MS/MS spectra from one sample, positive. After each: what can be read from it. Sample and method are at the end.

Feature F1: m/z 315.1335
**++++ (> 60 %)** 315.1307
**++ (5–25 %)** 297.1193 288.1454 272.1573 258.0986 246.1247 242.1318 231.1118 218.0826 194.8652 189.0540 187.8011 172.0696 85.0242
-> Best ion formula, uncertain: C17H19N2O4+. A better scan would help confirm this. RT 211 s.

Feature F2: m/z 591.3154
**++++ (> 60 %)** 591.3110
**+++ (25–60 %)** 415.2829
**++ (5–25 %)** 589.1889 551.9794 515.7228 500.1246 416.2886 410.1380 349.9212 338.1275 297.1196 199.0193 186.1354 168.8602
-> Best ion formula, uncertain: C30H48NaO10+. RT 219 s.

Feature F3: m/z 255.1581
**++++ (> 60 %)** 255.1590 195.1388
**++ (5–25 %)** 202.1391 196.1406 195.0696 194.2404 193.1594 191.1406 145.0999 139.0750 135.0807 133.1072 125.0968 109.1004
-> Best ion formula, uncertain: C12H24NaO4+. A better scan would help confirm this. RT 220 s.
Annotated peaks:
- 125.0968: C8H13O+
- 135.0807: C9H11O+
- 139.0750: C8H11O2+
- 191.1406: C11H20NaO+ loss of CH2O2 + H2O
- 195.1388: C12H19O2+ loss of H5NaO2
- 255.1590: precursor

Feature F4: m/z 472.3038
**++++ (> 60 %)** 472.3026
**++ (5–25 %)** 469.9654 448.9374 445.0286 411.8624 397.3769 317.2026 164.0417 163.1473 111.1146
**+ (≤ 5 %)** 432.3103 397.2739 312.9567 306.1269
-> Ion formula C26H43NNaO5+; adduct and structure open. Another ion of the same compound would help confirm this. RT 224 s.

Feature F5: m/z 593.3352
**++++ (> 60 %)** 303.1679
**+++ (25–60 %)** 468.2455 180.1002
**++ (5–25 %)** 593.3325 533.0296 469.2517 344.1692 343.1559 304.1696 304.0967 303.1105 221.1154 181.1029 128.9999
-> Likely formula C33H44N4O6 ([M+H]+, ion C33H45N4O6+). Class: Tetrapyrroles and derivatives. RT 228 s.
Candidates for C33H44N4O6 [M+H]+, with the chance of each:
- Urobilinogen, CCC1=C(C)C(Cc2[nH]c(Cc3[nH]c(CC4NC(=O)C(C)=C4CC)c(C)c3CCC(=O)O)c(CCC(=O)O)c2C)NC1=O, p=47%
- CCC1=C(C)C(Cc2[nH]c(Cc3[nH]c(CC4NC(=O)C(CC)=C4C)c(C)c3CCC(=O)O)c(CCC(=O)O)c2C)NC1=O, p=4%
- not listed, p=49%
Annotated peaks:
- 304.0967: C19H14NO3+
- 468.2455: C26H34N3O5+
- 593.3325: precursor

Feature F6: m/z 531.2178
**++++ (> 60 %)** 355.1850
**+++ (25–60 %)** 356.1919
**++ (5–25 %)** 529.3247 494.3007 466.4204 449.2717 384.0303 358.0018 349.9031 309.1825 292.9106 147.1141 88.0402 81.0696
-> Best ion formula, uncertain: C26H36NaO10+. A better scan would help confirm this. RT 228 s.

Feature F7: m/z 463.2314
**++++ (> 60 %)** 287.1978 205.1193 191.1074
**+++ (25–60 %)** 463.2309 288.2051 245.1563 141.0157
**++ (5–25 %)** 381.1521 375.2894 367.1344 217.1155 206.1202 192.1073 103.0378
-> Best ion formula, uncertain: C25H35O8+. A better scan would help confirm this. RT 229 s.
Annotated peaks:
- 103.0378: C4H7O3+
- 191.1074: C12H15O2+
- 245.1563: C16H21O2+
- 287.1978: C19H27O2+
- 381.1521: C19H25O8+ loss of C6H10
- 463.2309: precursor

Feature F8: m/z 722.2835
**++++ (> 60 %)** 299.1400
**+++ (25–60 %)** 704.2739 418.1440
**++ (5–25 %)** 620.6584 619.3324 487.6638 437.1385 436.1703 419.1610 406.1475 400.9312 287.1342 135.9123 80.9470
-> Losses from the precursor: H2O to 704.2739. Formula candidates: C39H47FNO7P2+ (76% of fragment height); C31H48NO18+ (68% of fragment height). Top candidate: [M+H]+ of C39H46FNO7P2. RT 232 s.

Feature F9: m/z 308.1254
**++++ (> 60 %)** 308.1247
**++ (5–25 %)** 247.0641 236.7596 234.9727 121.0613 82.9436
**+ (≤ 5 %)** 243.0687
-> Ion formula C17H19NNaO3+; adduct and structure open. Another ion of the same compound would help confirm this. RT 236 s.

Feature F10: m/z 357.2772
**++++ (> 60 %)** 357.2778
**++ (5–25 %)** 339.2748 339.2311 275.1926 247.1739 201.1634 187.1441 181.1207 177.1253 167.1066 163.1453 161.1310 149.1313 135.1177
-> Ion formula C24H37O2+; adduct and structure open. A better scan would help confirm this. RT 246 s.

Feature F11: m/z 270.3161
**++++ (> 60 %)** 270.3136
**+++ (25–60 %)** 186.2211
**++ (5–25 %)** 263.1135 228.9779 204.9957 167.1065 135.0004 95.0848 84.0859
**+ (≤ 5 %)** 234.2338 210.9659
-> Best ion formula, uncertain: C18H40N+. RT 246 s.

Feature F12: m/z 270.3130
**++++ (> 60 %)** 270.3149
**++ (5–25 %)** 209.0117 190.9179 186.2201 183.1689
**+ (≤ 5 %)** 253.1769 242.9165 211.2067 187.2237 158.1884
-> Best ion formula, uncertain: C18H40N+. A better scan would help confirm this. RT 247 s.

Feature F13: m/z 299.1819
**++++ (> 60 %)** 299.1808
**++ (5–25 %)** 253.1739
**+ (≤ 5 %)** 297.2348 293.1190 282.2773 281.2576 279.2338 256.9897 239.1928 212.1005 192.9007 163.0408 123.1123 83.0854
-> Losses from the precursor: CH2O2 to 253.1739. Low-mass fragments fit 83.0854 C6H11+. RT 252 s.

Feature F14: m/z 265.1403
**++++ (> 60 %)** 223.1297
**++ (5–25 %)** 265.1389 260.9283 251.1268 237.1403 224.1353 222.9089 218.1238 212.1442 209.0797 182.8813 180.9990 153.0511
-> Best ion formula, uncertain: C15H21O4+. A better scan would help confirm this. Much of the strong signal is not assigned to this ion. RT 258 s.

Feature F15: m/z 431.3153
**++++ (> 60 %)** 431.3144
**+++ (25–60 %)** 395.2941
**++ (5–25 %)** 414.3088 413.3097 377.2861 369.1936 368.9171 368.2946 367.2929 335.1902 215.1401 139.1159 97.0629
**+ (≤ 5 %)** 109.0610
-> Ion formula C27H43O4+; adduct and structure open. RT 264 s.

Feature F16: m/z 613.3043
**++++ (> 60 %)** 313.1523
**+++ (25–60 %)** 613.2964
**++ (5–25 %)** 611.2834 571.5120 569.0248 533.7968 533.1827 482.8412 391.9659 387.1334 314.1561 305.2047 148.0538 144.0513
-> Tentatively C=CC1=C(C)C(=Cc2[nH]c(Cc3[nH]c(C=C4NC(=O)C(C)=C4C=C)c(C)c3CCC(=O)OC)c(CCC(=O)OC)c2C)NC1=O (C35H40N4O6, [M+H]+). Class: Tetrapyrroles and derivatives. RT 269 s.

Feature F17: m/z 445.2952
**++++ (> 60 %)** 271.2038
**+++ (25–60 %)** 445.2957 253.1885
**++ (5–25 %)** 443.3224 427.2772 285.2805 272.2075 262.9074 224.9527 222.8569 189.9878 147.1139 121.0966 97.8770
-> Best ion formula, uncertain: C27H41O5+. RT 274 s.
Annotated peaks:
- 271.2038: C19H27O+
- 445.2957: precursor

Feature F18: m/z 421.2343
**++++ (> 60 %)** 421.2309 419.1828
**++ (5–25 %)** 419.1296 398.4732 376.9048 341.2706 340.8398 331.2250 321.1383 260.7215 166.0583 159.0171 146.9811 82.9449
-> Ion formula C18H39NaO7P+; adduct and structure open. A better scan would help confirm this. RT 276 s.

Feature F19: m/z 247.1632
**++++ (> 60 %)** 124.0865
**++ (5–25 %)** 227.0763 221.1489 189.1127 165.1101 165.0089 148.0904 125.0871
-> Best ion formula, uncertain: C12H19N6+. RT 279 s.
Annotated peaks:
- 124.0865: C6H10N3+
- 189.1127: C10H13N4+ loss of C2H6N2
- 221.1489: C10H17N6+ loss of C2H2

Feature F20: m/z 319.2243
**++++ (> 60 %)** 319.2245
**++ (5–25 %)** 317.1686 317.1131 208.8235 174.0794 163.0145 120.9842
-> Best ion formula, uncertain: C20H31O3+. A better scan would help confirm this. RT 279 s.

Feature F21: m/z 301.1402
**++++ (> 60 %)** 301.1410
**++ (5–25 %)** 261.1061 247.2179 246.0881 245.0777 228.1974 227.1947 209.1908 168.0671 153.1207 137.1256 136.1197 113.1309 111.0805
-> Best ion formula, uncertain: C16H22NaO4+. A better scan would help confirm this. RT 282 s.

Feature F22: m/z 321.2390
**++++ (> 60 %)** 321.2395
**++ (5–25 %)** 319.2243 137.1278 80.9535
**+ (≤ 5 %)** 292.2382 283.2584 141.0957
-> Ion formula C20H33O3+; adduct and structure open. A better scan would help confirm this. RT 290 s.

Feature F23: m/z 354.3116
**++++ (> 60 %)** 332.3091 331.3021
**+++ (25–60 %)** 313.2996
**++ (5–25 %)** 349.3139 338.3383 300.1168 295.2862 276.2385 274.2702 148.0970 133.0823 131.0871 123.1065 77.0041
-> Best ion formula, uncertain: C23H41NNa+. Another ion of the same compound would help confirm this. Much of the strong signal is not assigned to this ion. RT 293 s.

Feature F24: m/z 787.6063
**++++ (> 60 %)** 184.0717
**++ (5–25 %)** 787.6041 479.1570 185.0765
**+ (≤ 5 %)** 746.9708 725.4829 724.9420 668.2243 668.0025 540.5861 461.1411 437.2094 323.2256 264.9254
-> Best ion formula, uncertain: C43H84N2O8P+. A better scan would help confirm this. RT 294 s.
Annotated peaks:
- 184.0717: C5H15NO4P+
- 437.2094: C18H34N2O8P+
- 787.6041: precursor

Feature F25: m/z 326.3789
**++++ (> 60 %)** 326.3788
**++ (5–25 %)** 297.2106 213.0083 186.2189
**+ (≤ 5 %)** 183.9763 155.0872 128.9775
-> Best ion formula, uncertain: C22H48N+. RT 297 s.

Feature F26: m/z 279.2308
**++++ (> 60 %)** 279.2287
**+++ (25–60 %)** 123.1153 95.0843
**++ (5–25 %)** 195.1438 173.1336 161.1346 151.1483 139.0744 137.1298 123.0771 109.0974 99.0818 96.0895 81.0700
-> Best ion formula, uncertain: C18H31O2+. RT 304 s.

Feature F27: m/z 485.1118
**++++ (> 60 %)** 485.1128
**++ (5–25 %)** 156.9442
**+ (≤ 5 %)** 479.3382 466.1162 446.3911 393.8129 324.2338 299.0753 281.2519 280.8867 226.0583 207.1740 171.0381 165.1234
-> Best ion formula, uncertain: C23H21F3N2NaO3S+. Another ion of the same compound would help confirm this. RT 306 s.

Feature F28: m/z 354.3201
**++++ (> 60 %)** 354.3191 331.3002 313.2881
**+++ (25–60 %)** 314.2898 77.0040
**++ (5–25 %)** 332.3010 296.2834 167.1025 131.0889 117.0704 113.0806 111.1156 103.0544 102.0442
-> Low-mass fragments fit 113.0806 C4H9N4+, 111.1156 C8H15+. RT 308 s.

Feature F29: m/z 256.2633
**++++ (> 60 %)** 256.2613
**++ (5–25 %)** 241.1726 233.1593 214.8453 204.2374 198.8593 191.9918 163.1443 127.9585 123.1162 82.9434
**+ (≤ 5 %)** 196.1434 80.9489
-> Best ion formula, uncertain: C16H34NO+. A better scan would help confirm this. RT 309 s.

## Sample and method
Species: Homo sapiens
Acquired on: maXis
Preparation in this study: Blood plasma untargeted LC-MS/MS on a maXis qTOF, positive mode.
Run details: treatment: probe drugs (omeprazole, dextromethorphan, caffeine, midazolam); time: 030 min after dosing; material: blood plasma; clinical group: after antibiotics; method: LC-MS/MS positive mode maXis
Dataset: INN - Drug Metabolism Blood
